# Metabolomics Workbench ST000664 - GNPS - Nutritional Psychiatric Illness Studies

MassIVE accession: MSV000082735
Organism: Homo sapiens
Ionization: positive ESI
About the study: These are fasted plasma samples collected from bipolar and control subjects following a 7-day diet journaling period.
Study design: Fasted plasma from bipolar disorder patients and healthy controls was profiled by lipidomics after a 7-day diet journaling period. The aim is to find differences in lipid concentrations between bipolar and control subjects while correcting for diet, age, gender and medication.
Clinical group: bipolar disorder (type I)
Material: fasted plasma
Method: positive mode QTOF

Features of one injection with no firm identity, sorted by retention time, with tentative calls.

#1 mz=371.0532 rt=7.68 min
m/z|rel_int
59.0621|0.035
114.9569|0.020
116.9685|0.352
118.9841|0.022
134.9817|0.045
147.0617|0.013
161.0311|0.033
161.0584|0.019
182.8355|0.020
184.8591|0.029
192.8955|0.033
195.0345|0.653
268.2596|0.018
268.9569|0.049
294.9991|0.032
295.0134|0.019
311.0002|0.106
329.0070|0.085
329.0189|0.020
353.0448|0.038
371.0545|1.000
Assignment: Reads as metal adduct ion. Estimated probability 0.78.

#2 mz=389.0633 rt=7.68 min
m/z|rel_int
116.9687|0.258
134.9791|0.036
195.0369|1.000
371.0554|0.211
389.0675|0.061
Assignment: The ion at 195.0369 would be the monomer if this is a proton-bound dimer. Precursor loses H2O to 371.0554.

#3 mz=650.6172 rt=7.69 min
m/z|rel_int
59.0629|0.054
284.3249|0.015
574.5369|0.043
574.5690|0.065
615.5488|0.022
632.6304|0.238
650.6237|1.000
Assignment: Reads as inorganic or metal-containing ion. A better scan would help confirm this. Estimated probability 0.78.

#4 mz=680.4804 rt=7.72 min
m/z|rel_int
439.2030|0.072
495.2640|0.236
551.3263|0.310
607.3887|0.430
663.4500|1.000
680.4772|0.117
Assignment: The ion is C42H67NO4P+.

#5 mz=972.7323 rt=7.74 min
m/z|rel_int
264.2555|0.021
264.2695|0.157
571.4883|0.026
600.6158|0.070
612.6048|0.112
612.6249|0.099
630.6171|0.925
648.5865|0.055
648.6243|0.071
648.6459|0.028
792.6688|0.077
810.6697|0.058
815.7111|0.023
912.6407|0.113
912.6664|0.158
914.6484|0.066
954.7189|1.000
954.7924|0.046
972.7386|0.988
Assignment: The ion is C54H102NO13+. A better scan would help confirm this.

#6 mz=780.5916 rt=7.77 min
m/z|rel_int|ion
184.0745|0.013|
294.3174|0.014|
307.3006|0.017|
389.3051|0.433|C25H41O3+
392.2919|0.173|C20H43NO4P+
512.3155|0.023|C27H47NO6P+
639.5670|0.146|
780.5859|1.000|C45H83NO7P+ precursor
Assignment: Tentatively the lipid PE O-40:5 (C45H82NO7P, [M+H]+). Estimated probability 0.52.

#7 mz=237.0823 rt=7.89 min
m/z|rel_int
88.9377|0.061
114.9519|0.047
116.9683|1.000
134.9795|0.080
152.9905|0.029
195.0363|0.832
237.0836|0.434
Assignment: Probably not a sample metabolite as such: calcium adduct ion, CaC8H21O3S+. Estimated probability 0.93.

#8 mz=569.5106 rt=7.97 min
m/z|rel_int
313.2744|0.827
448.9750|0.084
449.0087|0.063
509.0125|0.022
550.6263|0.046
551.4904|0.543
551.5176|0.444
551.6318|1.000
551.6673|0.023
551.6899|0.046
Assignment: Reads as inorganic or metal-containing ion. Estimated probability 0.80.

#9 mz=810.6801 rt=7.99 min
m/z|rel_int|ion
184.0731|0.216|C9H12O4+•
252.2687|0.023|
264.2681|0.248|C18H34N+
282.2805|0.023|
612.6080|0.130|C42H78NO+ (loss of C6H14O7)
614.6237|0.028|
627.5862|0.046|
630.6160|0.490|C42H80NO2+ (loss of C6H12O6)
648.6311|0.066|C42H82NO3+ (loss of C6H10O5)
751.5695|0.113|
792.6699|1.000|C48H90NO7+ (loss of H2O)
Assignment: Tentatively the lipid HexCer 42:2;O2 (C48H91NO8, [M+H]+). Estimated probability 0.55.

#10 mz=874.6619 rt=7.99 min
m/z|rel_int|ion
184.0734|0.162|C5H15NO4P+
815.5884|0.036|
815.6885|0.019|
816.6624|0.487|C50H91NO5P+ (loss of C2H2O2)
874.6677|1.000|C52H93NO7P+ precursor
Assignment: C52H93NO7P+; most likely C52H92NO7P as [M+H]+. No structure assigned. Estimated probability 0.73.

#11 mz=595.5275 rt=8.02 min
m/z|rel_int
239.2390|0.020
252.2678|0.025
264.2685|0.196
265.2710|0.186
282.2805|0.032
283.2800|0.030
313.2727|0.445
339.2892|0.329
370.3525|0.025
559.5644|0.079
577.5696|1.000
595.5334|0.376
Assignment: Ion formula probably C37H71O5+. Much of the strong signal is not assigned to this ion.

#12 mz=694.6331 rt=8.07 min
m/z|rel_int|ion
83.0871|0.026|
100.1130|0.452|C6H14N+
321.2097|0.037|
322.2126|0.024|
577.5696|0.041|C42H73+ (loss of CH11NO5)
579.5336|1.000|C37H71O4+ (loss of C6H13NO)
634.4748|0.090|
694.6313|0.974|C43H84NO5+ precursor
Assignment: Ion formula probably C43H84NO5+. Estimated probability 0.70.

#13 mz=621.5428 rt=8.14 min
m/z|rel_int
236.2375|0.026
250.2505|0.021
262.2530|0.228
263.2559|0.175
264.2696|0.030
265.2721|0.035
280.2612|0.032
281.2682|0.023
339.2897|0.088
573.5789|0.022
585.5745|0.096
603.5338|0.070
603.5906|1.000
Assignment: Ion formula probably C39H73O5+. Much of the strong signal is not assigned to this ion.

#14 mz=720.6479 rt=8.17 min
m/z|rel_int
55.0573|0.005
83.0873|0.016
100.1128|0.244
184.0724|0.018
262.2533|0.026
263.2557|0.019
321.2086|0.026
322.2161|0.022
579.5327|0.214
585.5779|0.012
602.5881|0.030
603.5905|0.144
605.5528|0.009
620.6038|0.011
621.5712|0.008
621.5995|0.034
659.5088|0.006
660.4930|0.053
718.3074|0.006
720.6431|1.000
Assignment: Ranked ion formulas (unconfirmed): C45H86NO5+ (score 0.68, explains 73%). Under C45H86NO5+: assigned ions: 621.5995 C44H77O+, 603.5905 C44H75+, 602.5881 C40H76NO2+, 579.5327 C37H71O4+, 262.2533 C18H32N+.

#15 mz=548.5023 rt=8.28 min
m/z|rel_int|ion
107.0499|0.171|C7H7O+
149.0592|0.447|C9H9O2+
163.1123|0.076|C11H15O+
167.0705|0.205|C9H11O3+
205.1223|0.034|
219.1750|0.035|
419.3531|0.840|C27H47O3+ (loss of C8H19N)
475.4139|1.000|C31H55O3+ (loss of C4H11N)
531.4778|0.139|C35H63O3+ (loss of NH3)
548.5023|0.680|C35H66NO3+ precursor
Assignment: [M+NH4]+ of C35H62O3; probably Irganox 1076, CCCCCCCCCCCCCCCCCCOC(=O)CCc1cc(C(C)(C)C)c(O)c(C(C)(C)C)c1 or a near isomer. Estimated probability 0.77.
Ranked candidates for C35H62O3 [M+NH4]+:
- Irganox 1076, CCCCCCCCCCCCCCCCCCOC(=O)CCc1cc(C(C)(C)C)c(O)c(C(C)(C)C)c1: 0.77
- octadecyl 3-(2,3-ditert-butyl-4-hydroxyphenyl)propanoate, CCCCCCCCCCCCCCCCCCOC(=O)CCc1ccc(O)c(C(C)(C)C)c1C(C)(C)C: 0.03
- something else: 0.20

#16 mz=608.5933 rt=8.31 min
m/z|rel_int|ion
224.2395|0.029|
236.2376|0.275|C16H30N+
238.2555|0.020|
250.2538|0.238|C17H32N+
254.2472|0.039|
264.2690|0.029|
268.2656|0.031|
560.5753|0.030|
572.5764|0.108|C39H74NO+ (loss of 2 H2O)
590.5886|1.000|C39H76NO2+ (loss of H2O)
608.5987|0.190|C39H78NO3+ precursor
Assignment: Tentatively the lipid Cer 39:1;O2 (C39H77NO3, [M+H]+). Estimated probability 0.62.

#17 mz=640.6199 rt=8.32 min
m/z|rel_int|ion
60.0476|0.013|
195.0378|0.056|
236.2411|0.017|
253.0876|0.025|
254.2461|0.021|
264.2701|0.053|C18H34N+
265.2542|0.014|
282.2800|0.039|C18H36NO+
283.2667|0.011|
300.2902|0.017|C18H38NO2+
318.3255|0.012|
339.2964|0.021|
340.2947|0.021|
341.2932|0.037|
342.3134|0.011|
371.0601|0.066|
389.0537|0.049|
395.3479|0.019|
440.4263|0.012|
565.0648|0.011|
565.0931|0.013|
604.6025|0.076|C40H78NO2+ (loss of 2 H2O)
605.5373|0.201|
605.5942|0.025|
622.5652|0.020|
622.6121|0.430|C40H80NO3+ (loss of H2O)
638.6068|0.012|
640.6231|1.000|C40H82NO4+ precursor
Assignment: Tentatively the lipid Cer 40:0;O3 (C40H81NO4, [M+H]+). Estimated probability 0.63.

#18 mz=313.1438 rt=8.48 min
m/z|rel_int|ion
65.0406|0.033|
91.0538|0.744|C7H7+
121.0275|0.044|
149.0232|1.000|C8H5O3+ (loss of C11H16O)
205.0867|0.374|C12H13O3+ (loss of C7H8O)
239.0689|0.031|
253.2162|0.064|
295.2006|0.035|
296.1980|0.070|
313.1470|0.420|C19H21O4+ precursor
Assignment: [M+H]+ of C19H20O4; probably Benzyl butyl phthalate, CCCCOC(=O)c1ccccc1C(=O)OCc1ccccc1 or a near isomer. Class: Benzene and substituted derivatives. Estimated probability 0.81.
Ranked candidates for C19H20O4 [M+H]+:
- Benzyl butyl phthalate, CCCCOC(=O)c1ccccc1C(=O)OCc1ccccc1: 0.45
- something else: 0.55

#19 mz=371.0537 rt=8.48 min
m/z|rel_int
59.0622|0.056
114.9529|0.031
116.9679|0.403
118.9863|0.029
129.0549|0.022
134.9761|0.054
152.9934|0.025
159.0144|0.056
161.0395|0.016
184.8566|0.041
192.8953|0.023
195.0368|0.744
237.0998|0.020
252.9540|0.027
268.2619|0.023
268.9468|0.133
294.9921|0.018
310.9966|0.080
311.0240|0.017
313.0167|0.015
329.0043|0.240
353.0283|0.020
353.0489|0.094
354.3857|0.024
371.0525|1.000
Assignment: Reads as metal adduct ion. Estimated probability 0.78.
